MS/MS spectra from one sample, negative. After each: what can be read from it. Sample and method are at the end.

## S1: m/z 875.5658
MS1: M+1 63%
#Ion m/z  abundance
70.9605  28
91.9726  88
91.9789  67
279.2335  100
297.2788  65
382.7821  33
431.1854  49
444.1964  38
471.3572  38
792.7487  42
Tentative composition C46H84O13P-. It comes off at 657 s. Energy setting: 27.5.

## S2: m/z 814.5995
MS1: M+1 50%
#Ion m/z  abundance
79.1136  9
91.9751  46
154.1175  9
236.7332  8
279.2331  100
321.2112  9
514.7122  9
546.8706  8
Tentatively the lipid PC O-36:3 (C44H84NO7P, [M+HCOO]-). (p = 0.55). It comes off at 744 s. Energy setting: 27.5.
Peak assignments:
- m/z 279.2331 C18H31O2-

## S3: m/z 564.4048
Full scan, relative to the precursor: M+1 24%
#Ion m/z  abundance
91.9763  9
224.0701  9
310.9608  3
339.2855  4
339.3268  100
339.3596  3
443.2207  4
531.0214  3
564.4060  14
Ranked ion formulas (unconfirmed): C29H59NO7P- (71% of fragment height). Under C29H59NO7P-: peaks explained: 339.3268 C22H43O2-, 224.0701 C7H15NO5P-. It comes off at 356 s. Energy setting: 27.5.

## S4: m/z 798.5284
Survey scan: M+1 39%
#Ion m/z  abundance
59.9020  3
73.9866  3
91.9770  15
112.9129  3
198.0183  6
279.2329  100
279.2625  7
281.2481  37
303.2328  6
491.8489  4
Likely the lipid PE 36:4 (C41H74NO8P, [M+CH3COO]-). Another ion of the same compound would help confirm this. (p = 0.89). It comes off at 544 s. Energy setting: 27.5.
Peak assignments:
- m/z 198.0183 C4H9NO6P-
- m/z 279.2329 C18H31O2-
- m/z 281.2481 C18H33O2-
- m/z 303.2328 C20H31O2-

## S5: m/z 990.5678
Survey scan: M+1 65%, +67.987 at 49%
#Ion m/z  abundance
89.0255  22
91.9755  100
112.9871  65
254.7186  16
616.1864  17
Tentative composition C51H86NNaO14P-. Another ion of the same compound would help confirm this. (p = 0.54). It comes off at 615 s. Energy setting: 27.5.
Peak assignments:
- m/z 89.0255 C3H5O3-
- m/z 616.1864 C26H35NO14P-

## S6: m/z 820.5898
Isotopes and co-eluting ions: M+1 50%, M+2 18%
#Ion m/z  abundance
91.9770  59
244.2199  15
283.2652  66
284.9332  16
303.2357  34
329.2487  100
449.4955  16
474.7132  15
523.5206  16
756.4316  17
Tentative composition C47H83NO8P-. Another ion of the same compound would help confirm this. (p = 0.71). It comes off at 657 s. Energy setting: 27.5.
Peak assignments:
- m/z 283.2652 C18H35O2-
- m/z 303.2357 C20H31O2-
- m/z 329.2487 C22H33O2-

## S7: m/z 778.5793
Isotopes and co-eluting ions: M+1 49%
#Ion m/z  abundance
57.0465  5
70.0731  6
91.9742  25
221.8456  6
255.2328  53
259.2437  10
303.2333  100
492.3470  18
C45H81NO7P-; most likely C45H82NO7P as [M-H]-. No structure assigned. (p = 0.89). It comes off at 615 s. Energy setting: 27.5.
Peak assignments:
- m/z 255.2328 C16H31O2-
- m/z 259.2437 C19H31-
- m/z 303.2333 C20H31O2-
- m/z 492.3470 C25H51NO6P-

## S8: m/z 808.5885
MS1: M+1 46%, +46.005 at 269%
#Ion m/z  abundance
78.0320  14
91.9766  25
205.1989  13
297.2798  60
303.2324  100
C46H83NO8P-; most likely C46H84NO8P as [M-H]-. No structure assigned. (p = 0.83). It comes off at 728 s. Energy setting: 27.5.
Peak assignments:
- m/z 297.2798 C19H37O2-
- m/z 303.2324 C20H31O2-

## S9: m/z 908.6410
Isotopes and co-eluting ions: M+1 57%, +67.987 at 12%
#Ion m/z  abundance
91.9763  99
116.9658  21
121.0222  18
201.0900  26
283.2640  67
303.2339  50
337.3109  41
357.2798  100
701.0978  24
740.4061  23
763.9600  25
Likely the lipid PC 42:5 (C50H90NO8P, [M+HCOO]-). (p = 0.77). It comes off at 790 s. Energy setting: 27.5.
Peak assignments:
- m/z 201.0900 C6H18O5P-
- m/z 283.2640 C18H35O2-
- m/z 303.2339 C20H31O2-
- m/z 337.3109 C22H41O2-
- m/z 357.2798 C24H37O2-

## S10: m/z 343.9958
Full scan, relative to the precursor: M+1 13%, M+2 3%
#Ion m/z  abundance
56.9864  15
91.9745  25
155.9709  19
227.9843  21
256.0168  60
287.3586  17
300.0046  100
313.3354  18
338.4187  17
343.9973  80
Ranked ion formulas (unconfirmed): C7H11N3O9PS- (66% of fragment height). It comes off at 334 s. Energy setting: 27.5.

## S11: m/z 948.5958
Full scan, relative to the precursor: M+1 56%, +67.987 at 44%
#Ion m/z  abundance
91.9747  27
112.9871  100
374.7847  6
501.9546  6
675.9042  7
Tentatively the lipid PS 44:7 (C50H84NO10P, [M+CH3COO]-). (p = 0.51). It comes off at 704 s. Energy setting: 27.5.
Peak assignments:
- m/z 112.9871 C4HO4-

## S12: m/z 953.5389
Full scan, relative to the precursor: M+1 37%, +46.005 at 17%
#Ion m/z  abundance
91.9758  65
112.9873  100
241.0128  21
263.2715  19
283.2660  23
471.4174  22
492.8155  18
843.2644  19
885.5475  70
Tentatively the lipid PI 40:7 (C49H81O13P, [M+HCOO]-). This scan alone may not settle the call. (p = 0.68). It comes off at 602 s. Energy setting: 27.5.
Peak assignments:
- m/z 112.9873 C4HO4-
- m/z 241.0128 C6H10O8P-
- m/z 283.2660 C18H35O2-

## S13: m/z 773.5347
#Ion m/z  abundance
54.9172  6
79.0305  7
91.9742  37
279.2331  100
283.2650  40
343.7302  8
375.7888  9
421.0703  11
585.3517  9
Tentative composition C42H78O10P-. It comes off at 622 s. Energy setting: 27.5.
Peak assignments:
- m/z 279.2331 C18H31O2-
- m/z 283.2650 C18H35O2-

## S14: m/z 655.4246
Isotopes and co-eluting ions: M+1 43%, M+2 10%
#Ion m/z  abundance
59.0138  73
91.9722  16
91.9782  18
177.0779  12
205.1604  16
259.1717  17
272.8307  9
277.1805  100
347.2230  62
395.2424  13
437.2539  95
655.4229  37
Tentatively CC(C)(C)c1cc(CCC(=O)OCC(CO)(CO)COC(=O)CCc2cc(C(C)(C)C)c(O)c(C(C)(C)C)c2)cc(C(C)(C)C)c1O or a related isomer (C39H60O8, [M-H]-). (p = 0.53). It comes off at 282 s. Energy setting: 27.5.
Peak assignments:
- m/z 59.0138 C2H3O2-
- m/z 177.0779 C7H13O5-
- m/z 205.1604 C14H21O-
- m/z 259.1717 C17H23O2-
- m/z 277.1805 C17H25O3-
- m/z 347.2230 C21H31O4-
- m/z 395.2424 C22H35O6-
- m/z 437.2539 C24H37O7-
- m/z 655.4229 C39H59O8- precursor
Structure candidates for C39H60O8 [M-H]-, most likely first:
- CC(C)(C)c1cc(CCC(=O)OCC(CO)(CO)COC(=O)CCc2cc(C(C)(C)C)c(O)c(C(C)(C)C)c2)cc(C(C)(C)C)c1O (0.42)
- not listed (0.58)

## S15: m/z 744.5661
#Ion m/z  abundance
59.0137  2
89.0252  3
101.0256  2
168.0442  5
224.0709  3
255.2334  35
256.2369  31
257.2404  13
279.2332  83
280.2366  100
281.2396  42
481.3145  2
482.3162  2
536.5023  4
Tentative composition C41H78NO10-. Much of the strong signal is not assigned to this ion. It comes off at 541 s. Energy setting: 27.5.

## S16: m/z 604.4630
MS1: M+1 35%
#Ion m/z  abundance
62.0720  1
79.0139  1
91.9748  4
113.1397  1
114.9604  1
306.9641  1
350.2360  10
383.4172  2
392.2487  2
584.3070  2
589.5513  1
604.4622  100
Ranked ion formulas (unconfirmed): C36H62NO6- (50% of fragment height). It comes off at 375 s. Energy setting: 27.5.

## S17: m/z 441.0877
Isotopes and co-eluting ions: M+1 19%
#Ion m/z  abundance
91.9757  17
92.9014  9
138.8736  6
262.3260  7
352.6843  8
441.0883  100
Reads as inorganic or metal-containing ion. (p = 0.65). It comes off at 350 s. Energy setting: 27.5.

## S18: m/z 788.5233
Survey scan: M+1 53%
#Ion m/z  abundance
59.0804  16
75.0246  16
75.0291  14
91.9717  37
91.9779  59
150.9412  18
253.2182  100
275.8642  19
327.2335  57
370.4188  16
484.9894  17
C45H75NO8P-; most likely C45H76NO8P as [M-H]-. No structure assigned. Much of the strong signal is not assigned to this ion. It comes off at 426 s. Energy setting: 27.5.

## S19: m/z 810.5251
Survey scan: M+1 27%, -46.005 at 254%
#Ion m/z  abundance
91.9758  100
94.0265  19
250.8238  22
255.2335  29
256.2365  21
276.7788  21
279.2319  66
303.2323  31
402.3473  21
Tentative composition C44H77NO10P-. Another ion of the same compound would help confirm this. (p = 0.66). It comes off at 552 s. Energy setting: 27.5.
Peak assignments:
- m/z 255.2335 C16H31O2-
- m/z 279.2319 C18H31O2-
- m/z 303.2323 C20H31O2-

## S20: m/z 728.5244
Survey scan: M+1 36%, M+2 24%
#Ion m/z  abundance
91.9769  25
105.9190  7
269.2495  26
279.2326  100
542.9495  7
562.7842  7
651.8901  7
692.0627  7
Ranked ion formulas (unconfirmed): C47H70NO5- (45% of fragment height). It comes off at 637 s. Energy setting: 27.5.

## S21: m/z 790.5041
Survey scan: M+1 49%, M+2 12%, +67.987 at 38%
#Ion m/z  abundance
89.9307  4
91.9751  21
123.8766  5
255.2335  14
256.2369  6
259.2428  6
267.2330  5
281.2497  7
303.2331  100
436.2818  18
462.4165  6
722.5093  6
Likely the lipid PE O-36:5 (C41H74NO7P, [M-H+HCOONa]-). Another ion of the same compound would help confirm this. (p = 0.84). It comes off at 615 s. Energy setting: 27.5.
Peak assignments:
- m/z 255.2335 C16H31O2-
- m/z 281.2497 C18H33O2-
- m/z 462.4165 C26H56NO5-

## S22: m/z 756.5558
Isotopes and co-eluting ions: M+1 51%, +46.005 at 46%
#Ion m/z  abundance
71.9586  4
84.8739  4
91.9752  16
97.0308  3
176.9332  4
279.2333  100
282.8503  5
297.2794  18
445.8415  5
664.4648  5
C42H79NO8P-; most likely C42H80NO8P as [M-H]-. No structure assigned. (p = 0.92). It comes off at 771 s. Energy setting: 27.5.
Peak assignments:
- m/z 279.2333 C18H31O2-
- m/z 297.2794 C19H37O2-

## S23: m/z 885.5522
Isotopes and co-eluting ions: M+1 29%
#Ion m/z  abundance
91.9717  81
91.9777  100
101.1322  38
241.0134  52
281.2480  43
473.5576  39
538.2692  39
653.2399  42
Tentative composition C47H82O13P-. Much of the strong signal is not assigned to this ion. It comes off at 552 s. Energy setting: 27.5.

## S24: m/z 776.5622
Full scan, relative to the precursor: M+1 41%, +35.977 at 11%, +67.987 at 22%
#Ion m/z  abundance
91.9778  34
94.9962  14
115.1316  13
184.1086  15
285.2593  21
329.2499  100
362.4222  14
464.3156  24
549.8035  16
C45H79NO7P-; most likely C45H80NO7P as [M-H]-. No structure assigned. (p = 0.85). It comes off at 795 s. Energy setting: 27.5.
Peak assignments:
- m/z 285.2593 C21H33-
- m/z 329.2499 C22H33O2-
- m/z 464.3156 C23H47NO6P-

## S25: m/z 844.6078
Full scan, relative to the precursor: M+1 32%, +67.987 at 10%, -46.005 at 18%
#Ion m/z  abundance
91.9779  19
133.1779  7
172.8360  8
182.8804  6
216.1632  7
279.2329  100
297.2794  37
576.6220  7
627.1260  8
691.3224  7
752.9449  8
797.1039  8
Composition C46H87NO10P-; not identified further. Class: Glycerophospholipids. This scan alone may not settle the call. (p = 0.96). It comes off at 774 s. Energy setting: 27.5.
Peak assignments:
- m/z 279.2329 C18H31O2-
- m/z 297.2794 C19H37O2-

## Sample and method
Organism or sample type: Mus musculus
Instrument: Thermo Q Exactive Orbitrap
Sample metadata: treatment: dimethyl fumarate; medium: control diet; material: blood plasma; diet: ctrl; chromatography: Reversed phase; Thermo Acclaim C30 (150 x 2.1mm,3um); sample source: Plasma
Data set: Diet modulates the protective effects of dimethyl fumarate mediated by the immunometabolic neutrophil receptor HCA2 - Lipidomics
